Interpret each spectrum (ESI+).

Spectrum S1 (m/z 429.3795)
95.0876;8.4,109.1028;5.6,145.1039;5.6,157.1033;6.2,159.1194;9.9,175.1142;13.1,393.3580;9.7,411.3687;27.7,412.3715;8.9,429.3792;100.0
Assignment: Tentatively CCC(CCC(C)C1CCC2C3C(=O)C=C4CC(O)CCC4(C)C3CCC12C)C(C)C or a related isomer (C29H48O2, [M+H]+). Class: Steroids and steroid derivatives. RT 9.4 min.
Chance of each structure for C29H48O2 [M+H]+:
  0.35 CCC(CCC(C)C1CCC2C3C(=O)C=C4CC(O)CCC4(C)C3CCC12C)C(C)C
  0.07 CCC(CCC(C)C1CCC2C3C(C=O)=C4CC(O)CCC4(C)C3CCC12C)C(C)C
  0.05 Stigmastane-3,6-dione, CCC(CCC(C)C1CCC2C3CC(=O)C4CC(=O)CCC4(C)C3CCC12C)C(C)C
  0.53 none of these

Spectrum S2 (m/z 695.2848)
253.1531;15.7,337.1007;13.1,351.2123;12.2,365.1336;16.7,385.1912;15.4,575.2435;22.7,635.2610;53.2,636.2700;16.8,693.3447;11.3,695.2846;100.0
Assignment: Peaks explained: 575.2435 C28H40NaO11+, 385.1912 C19H29O8+. Tentative composition C32H48NaO15+. RT 5.6 min.

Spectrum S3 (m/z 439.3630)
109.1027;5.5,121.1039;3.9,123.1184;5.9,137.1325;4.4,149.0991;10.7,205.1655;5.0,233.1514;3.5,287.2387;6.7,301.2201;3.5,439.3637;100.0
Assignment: Tentative composition C30H47O2+. A better scan would help confirm this. RT 9.1 min.

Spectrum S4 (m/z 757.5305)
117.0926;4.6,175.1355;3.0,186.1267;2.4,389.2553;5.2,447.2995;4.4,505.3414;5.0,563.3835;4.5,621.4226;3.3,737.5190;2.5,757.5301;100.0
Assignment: Tentative composition C42H75N2NaO6P+. Another ion of the same compound would help confirm this. RT 9.4 min.

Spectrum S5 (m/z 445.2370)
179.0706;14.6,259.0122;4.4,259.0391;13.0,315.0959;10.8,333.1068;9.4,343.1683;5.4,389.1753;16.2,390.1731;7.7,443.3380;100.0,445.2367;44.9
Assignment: Tentative composition C20H39NaO7P+. A better scan would help confirm this. RT 9.7 min.

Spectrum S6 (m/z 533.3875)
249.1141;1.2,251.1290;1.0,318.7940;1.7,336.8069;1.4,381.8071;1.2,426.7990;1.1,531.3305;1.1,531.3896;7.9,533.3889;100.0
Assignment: Tentative composition C30H54NaO6+. Another ion of the same compound would help confirm this. RT 9.4 min.

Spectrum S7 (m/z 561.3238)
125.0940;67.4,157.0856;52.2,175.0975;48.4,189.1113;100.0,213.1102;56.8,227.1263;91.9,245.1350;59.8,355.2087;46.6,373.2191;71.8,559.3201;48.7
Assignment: Tentative composition C28H49O11+. RT 5.5 min.

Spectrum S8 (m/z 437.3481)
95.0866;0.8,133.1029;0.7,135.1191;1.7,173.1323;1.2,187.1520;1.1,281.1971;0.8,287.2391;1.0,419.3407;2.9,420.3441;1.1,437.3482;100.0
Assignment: Tentative composition C30H45O2+. A better scan would help confirm this. RT 8.9 min.

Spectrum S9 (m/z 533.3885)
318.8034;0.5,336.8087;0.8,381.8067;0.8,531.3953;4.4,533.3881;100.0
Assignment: Tentative composition C30H54NaO6+. Another ion of the same compound would help confirm this. RT 9.5 min.

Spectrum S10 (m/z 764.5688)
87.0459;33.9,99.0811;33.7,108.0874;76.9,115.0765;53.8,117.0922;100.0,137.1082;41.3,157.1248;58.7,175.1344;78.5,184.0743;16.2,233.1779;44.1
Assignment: Tentatively the lipid PC O-36:6 (C44H78NO7P, [M+H]+). A better scan would help confirm this. RT 9.6 min.

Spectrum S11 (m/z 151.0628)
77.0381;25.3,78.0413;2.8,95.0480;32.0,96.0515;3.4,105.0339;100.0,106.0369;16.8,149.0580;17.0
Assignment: Tentative composition C6H7N4O+. A better scan would help confirm this. RT 6.0 min.

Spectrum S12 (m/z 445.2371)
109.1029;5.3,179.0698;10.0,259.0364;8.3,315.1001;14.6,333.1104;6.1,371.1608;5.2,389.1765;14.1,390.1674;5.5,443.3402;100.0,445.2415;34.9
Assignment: Tentative composition C20H39NaO7P+. A better scan would help confirm this. RT 9.5 min.

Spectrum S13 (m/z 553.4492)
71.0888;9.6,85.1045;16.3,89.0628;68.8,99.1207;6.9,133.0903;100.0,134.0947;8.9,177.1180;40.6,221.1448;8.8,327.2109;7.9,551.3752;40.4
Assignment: Tentative composition C28H61N2O8+. Another ion of the same compound would help confirm this. Much of the strong signal is not assigned to this ion. RT 7.3 min.

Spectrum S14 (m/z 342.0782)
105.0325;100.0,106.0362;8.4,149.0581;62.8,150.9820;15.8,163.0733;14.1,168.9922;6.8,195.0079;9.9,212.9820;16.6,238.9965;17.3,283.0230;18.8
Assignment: Probably not a sample metabolite as such: calcium adduct ion, CaC17H19N2OCl+. RT 6.0 min.

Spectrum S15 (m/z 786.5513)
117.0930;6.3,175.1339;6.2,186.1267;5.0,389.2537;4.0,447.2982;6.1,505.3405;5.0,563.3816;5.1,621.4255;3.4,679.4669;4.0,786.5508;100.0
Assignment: Tentatively the lipid PC O-36:6 (C44H78NO7P, [M+Na]+). Another ion of the same compound would help confirm this. RT 9.6 min.

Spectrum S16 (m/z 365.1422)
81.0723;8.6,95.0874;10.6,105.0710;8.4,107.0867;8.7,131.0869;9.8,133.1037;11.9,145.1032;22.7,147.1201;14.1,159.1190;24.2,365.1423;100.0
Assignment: Fragment formulas: 159.1190 C12H15+, 145.1032 C11H13+. Tentative composition C22H21O5+. RT 8.8 min.

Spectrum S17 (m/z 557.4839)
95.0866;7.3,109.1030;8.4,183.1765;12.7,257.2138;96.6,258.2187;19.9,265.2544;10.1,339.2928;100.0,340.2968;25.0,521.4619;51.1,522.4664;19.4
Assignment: Tentative composition C33H65O6+. Another ion of the same compound would help confirm this. RT 9.8 min.

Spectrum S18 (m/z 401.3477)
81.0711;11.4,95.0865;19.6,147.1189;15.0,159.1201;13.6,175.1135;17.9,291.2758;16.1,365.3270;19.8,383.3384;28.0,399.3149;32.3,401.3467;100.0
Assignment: Composition C27H45O2+; not identified further. A better scan would help confirm this. RT 8.9 min.

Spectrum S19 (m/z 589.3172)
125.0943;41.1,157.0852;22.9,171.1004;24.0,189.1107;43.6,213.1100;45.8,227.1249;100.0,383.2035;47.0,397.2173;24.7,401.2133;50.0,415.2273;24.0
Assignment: Composition C29H49O12+; not identified further. RT 5.7 min.

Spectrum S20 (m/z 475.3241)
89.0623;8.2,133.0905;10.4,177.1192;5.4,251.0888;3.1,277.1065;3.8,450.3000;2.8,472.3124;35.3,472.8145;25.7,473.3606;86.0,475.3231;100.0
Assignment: Tentative composition C27H43N2O5+. The call may need more than this one scan. RT 7.2 min.

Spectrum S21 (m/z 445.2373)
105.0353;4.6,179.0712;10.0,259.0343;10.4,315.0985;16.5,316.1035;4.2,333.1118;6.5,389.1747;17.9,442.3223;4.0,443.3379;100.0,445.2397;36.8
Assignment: Tentative composition C20H39NaO7P+. A better scan would help confirm this. RT 9.7 min.

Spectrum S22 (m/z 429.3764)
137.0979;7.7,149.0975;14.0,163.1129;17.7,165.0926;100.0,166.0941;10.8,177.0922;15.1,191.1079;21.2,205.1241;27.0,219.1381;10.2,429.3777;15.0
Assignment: Tentative composition C29H49O2+. A better scan would help confirm this. RT 10.2 min.
Chance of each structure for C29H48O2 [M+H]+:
  0.24 C=C(C)CCCC(C)CCCC(C)CCCC1(C)CCc2c(C)c(O)c(C)c(C)c2O1
  0.76 none of these

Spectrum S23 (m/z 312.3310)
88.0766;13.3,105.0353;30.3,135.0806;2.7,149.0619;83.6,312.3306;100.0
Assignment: Tentative composition C20H42NO+. A better scan would help confirm this. Much of the strong signal is not assigned to this ion. RT 8.9 min.

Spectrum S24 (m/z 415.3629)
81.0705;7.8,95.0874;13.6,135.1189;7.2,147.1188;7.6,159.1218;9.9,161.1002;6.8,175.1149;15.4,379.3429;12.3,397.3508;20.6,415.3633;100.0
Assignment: Ion C28H47O2+, likely [M+H]+ of C28H46O2; structure open. A better scan would help confirm this. RT 9.2 min.
Chance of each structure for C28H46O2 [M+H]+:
  0.19 CC(C)C(C)CCC(C)C1CCC2C3C(C=O)=C4CC(O)CCC4(C)C3CCC12C
  0.18 C=C1C(=CC=C2CCCC3(C)C2CCC3C(C)CCC(C)C(C)C)CC(O)CC1O
  0.05 CCC(CCCC1CCC2C3C(=O)C=C4CC(O)CCC4(C)C3CCC12C)C(C)C
  0.04 CC(CCCC(C)(C)C)C1CCC2C3C(=O)C=C4CC(O)CCC4(C)C3CCC12C
  0.03 7-Ketocampesterol, CC(C)C(C)CCC(C)C1CCC2C3C(=O)C=C4CC(O)CCC4(C)C3CCC12C
  0.51 none of these

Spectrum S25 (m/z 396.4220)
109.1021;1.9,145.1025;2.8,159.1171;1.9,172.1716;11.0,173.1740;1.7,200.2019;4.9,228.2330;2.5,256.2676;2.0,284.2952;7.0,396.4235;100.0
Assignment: Fragments: 284.2952 C18H38NO+, 228.2330 C14H30NO+, 200.2019 C12H26NO+, 172.1716 C10H22NO+. Tentative composition C26H54NO+. RT 10.3 min.

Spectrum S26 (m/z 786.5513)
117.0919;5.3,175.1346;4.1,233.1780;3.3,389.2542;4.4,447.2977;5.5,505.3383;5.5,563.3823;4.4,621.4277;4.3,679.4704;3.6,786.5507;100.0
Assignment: Tentative composition C44H78NNaO7P+. Another ion of the same compound would help confirm this. RT 9.6 min.

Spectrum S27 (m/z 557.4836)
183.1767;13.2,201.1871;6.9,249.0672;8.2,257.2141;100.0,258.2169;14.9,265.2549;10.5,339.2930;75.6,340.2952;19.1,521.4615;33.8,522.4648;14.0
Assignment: Tentative composition C33H65O6+. Another ion of the same compound would help confirm this. RT 9.8 min.

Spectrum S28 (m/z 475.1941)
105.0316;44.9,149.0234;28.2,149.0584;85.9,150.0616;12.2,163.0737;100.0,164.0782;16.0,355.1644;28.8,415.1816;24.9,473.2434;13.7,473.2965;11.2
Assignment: Tentative composition C25H31O9+. Another ion of the same compound would help confirm this. RT 5.7 min.

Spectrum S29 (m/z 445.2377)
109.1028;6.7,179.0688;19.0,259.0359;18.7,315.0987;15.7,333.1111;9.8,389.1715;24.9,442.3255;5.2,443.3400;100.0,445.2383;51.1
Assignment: Tentative composition C20H39NaO7P+. A better scan would help confirm this. RT 9.6 min.

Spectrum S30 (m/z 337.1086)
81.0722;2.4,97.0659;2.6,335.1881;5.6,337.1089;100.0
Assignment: Tentative composition C18H18NaO5+. A better scan would help confirm this. RT 9.7 min.

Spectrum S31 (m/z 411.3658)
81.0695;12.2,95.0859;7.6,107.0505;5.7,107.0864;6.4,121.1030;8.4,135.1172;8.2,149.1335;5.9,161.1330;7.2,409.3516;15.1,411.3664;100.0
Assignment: Tentative composition C29H47O+. A better scan would help confirm this. RT 9.9 min.
Chance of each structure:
  0.17 Calysterol, CC(C)C1=C(CC(C)C2CCC3C4CC=C5CC(O)CCC5(C)C4CCC23C)C1C as [M+H]+
  0.06 CCC(CCC(C)C1CC(O)C2C3C(O)C=C4CC(O)CCC4(C)C3CCC12C)C(C)C as [M+H-2H2O]+
  0.77 none of these

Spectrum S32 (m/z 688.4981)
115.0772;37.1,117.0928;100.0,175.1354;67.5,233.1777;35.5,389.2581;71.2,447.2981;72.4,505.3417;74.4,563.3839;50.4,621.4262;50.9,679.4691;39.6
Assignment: Tentative composition C37H70NO10+. Another ion of the same compound would help confirm this. RT 9.0 min.

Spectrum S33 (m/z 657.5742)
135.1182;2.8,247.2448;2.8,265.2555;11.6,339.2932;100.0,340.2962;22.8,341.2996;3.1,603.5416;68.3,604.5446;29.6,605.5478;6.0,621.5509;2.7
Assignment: Tentative composition C39H77O7+. RT 9.7 min.

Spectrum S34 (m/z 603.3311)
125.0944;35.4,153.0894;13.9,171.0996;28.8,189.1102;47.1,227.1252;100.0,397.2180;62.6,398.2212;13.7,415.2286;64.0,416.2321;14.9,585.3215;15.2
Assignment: Tentative composition C30H49O12+. What was isolated is the M+2 isotope of that ion. RT 5.8 min.

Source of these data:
Organism or sample type: Homo sapiens
MS platform: maXis
Preparation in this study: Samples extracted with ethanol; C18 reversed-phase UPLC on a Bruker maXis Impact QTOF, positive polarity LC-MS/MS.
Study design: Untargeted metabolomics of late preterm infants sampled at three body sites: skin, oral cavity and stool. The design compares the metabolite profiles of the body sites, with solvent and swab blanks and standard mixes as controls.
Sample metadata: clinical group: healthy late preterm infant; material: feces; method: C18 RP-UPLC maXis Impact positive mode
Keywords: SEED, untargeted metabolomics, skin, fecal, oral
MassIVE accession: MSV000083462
